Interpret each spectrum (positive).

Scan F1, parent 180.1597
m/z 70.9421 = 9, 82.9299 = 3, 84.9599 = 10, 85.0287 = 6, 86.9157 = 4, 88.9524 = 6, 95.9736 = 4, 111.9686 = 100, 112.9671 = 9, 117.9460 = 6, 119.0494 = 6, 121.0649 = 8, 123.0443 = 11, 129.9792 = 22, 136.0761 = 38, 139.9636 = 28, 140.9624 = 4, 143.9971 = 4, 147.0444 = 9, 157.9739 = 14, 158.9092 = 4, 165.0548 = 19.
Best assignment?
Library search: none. No confident formula. Retention time: 0.6 min.

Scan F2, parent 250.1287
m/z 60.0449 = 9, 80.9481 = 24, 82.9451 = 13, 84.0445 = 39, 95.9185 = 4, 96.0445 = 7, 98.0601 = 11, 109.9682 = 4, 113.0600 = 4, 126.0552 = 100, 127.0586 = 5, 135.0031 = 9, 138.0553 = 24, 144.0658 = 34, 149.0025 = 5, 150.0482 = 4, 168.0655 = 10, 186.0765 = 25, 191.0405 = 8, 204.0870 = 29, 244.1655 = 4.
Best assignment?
Tentatively CCOC1OC(CO)C(O)C(O)C1NC(C)=O (C10H19NO6, [M+H]+). Likely class: Organooxygen compounds. Retention time: 0.4 min.
Structure candidates for C10H19NO6 [M+H]+, most likely first: CCOC1OC(CO)C(O)C(O)C1NC(C)=O 0.69 | none of these 0.31
Fragment ions: m/z 60.0449 C2H6NO+ (loss of C8H14O5) | m/z 84.0445 C4H6NO+ (loss of C6H14O5) | m/z 96.0445 C5H6NO+ (loss of C5H14O5) | m/z 98.0601 C5H8NO+ (loss of C5H12O5) | m/z 126.0552 C6H8NO2+ (loss of C4H12O4) | m/z 138.0553 C7H8NO2+ (loss of C3H12O4) | m/z 144.0658 C6H10NO3+ (loss of C4H10O3) | m/z 168.0655 C8H10NO3+ (loss of C2H10O3) | m/z 186.0765 C8H12NO4+ (loss of C2H8O2) | m/z 204.0870 C8H14NO5+ (loss of C2H6O)

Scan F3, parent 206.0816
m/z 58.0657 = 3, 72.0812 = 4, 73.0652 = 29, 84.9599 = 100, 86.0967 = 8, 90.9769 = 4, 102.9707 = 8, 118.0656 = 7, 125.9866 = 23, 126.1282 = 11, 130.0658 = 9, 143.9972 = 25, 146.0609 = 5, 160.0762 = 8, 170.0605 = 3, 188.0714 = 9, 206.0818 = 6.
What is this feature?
Tentative composition C11H12NO3+. Some main peaks are unassigned, so the spectrum may be mixed. Retention time: 2.8 min.

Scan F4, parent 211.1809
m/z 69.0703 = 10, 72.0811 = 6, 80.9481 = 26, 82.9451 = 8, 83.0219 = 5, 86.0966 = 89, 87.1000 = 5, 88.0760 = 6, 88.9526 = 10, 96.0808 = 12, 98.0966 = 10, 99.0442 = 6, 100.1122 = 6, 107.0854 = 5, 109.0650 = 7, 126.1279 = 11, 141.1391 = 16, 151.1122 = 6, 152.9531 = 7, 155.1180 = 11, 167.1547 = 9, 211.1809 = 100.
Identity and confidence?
Tentative composition C12H23N2O+. Retention time: 2.9 min.
Fragment ions: m/z 69.0703 C5H9+ (loss of C7H14N2O) | m/z 72.0811 C4H10N+ (loss of C8H13NO) | m/z 86.0966 C5H12N+ (loss of C7H11NO) | m/z 88.0760 C4H10NO+ (loss of C8H13N) | m/z 96.0808 C6H10N+ (loss of C6H13NO) | m/z 98.0966 C6H12N+ (loss of C6H11NO) | m/z 100.1122 C6H14N+ (loss of C6H9NO) | m/z 107.0854 C8H11+ (loss of C4H12N2O) | m/z 109.0650 C7H9O+ (loss of C5H14N2) | m/z 126.1279 C8H16N+ (loss of C4H7NO) | m/z 141.1391 C8H17N2+ (loss of C4H6O) | m/z 151.1122 C10H15O+ (loss of C2H8N2) | m/z 155.1180 C8H15N2O+ (loss of C4H8) | m/z 167.1547 C10H19N2+ (loss of C2H4O) | m/z 211.1809 C12H23N2O+ (precursor)

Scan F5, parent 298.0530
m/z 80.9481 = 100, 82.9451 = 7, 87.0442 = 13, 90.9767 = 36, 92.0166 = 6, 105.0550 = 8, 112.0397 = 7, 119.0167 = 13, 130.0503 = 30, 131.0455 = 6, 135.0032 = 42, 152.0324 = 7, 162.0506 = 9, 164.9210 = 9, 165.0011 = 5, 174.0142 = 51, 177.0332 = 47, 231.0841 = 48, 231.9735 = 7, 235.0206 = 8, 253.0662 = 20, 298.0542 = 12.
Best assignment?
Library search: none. No confident formula. Fragments with one fitting formula: 130.0503 C5H8NO3+, 112.0397 C5H6NO2+, 105.0550 C4H9O3+, 87.0442 C4H7O2+. Retention time: 0.3 min.

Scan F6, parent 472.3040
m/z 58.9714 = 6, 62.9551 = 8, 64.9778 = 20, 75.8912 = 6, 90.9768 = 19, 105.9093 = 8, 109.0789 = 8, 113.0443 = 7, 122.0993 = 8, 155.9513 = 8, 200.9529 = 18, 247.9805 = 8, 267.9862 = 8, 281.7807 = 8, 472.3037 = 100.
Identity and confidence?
Ion formula C26H43NNaO5+; adduct and structure open. A better scan would help confirm this. Retention time: 4.4 min.

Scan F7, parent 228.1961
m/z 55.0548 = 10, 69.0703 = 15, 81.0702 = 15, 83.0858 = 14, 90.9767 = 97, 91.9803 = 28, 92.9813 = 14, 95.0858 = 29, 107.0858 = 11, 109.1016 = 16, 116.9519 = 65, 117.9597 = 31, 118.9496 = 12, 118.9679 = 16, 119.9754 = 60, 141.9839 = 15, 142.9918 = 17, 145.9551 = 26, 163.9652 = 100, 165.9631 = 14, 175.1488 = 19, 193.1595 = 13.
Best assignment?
Tentative composition C13H26NO2+. Some main peaks are unassigned, so the spectrum may be mixed. Retention time: 7.0 min.

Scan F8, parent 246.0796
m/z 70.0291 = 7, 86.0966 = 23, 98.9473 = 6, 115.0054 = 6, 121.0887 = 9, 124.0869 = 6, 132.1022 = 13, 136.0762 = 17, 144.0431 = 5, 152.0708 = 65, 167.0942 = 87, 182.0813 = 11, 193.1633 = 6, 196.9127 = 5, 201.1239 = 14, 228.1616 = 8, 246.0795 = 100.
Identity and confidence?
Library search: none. Tentative formulas, best first: C10H16NO4S+, score 0.80. If C10H16NO4S+: peaks explained: 182.0813 C9H12NO3+, 152.0708 C8H10NO2+, 136.0762 C8H10NO+, 132.1022 C6H14NO2+, 86.0966 C5H12N+, 70.0291 C3H4NO+. Retention time: 0.8 min.

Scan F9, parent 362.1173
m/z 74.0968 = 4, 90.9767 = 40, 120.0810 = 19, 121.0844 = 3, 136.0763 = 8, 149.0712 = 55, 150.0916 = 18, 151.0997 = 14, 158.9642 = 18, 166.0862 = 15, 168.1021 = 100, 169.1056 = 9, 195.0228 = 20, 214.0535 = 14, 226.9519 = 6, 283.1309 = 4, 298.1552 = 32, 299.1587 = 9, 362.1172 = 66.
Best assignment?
Likely Omeprazole sulfone, COc1ccc2nc(S(=O)(=O)Cc3ncc(C)c(OC)c3C)[nH]c2c1 (C17H19N3O4S, [M+H]+). Likely class: Benzimidazoles. Retention time: 3.3 min.
Structure candidates for C17H19N3O4S [M+H]+, most likely first: Omeprazole sulfone, COc1ccc2nc(S(=O)(=O)Cc3ncc(C)c(OC)c3C)[nH]c2c1 0.84 | COc1ccc2[nH]c(S(=O)Cc3ncc(C)c(OC)c3C)nc2c1O 0.04 | none of these 0.12
Fragment ions: m/z 74.0968 C4H12N+ | m/z 120.0810 C8H10N+ | m/z 136.0763 C8H10NO+ | m/z 149.0712 C8H9N2O+ | m/z 150.0916 C9H12NO+ | m/z 151.0997 C9H13NO+• | m/z 166.0862 C9H12NO2+ (loss of C8H8N2O2S) | m/z 168.1021 C9H14NO2+ (loss of C8H6N2O2S) | m/z 214.0535 C9H12NO3S+ (loss of C8H8N2O) | m/z 298.1552 C17H20N3O2+ (loss of O2S) | m/z 362.1172 C17H20N3O4S+ (precursor)

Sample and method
Source: Homo sapiens
Mass spectrometer: Q Exactive
Material: serum
Project: U19 T1000 Serum Untargeted Metabolomics
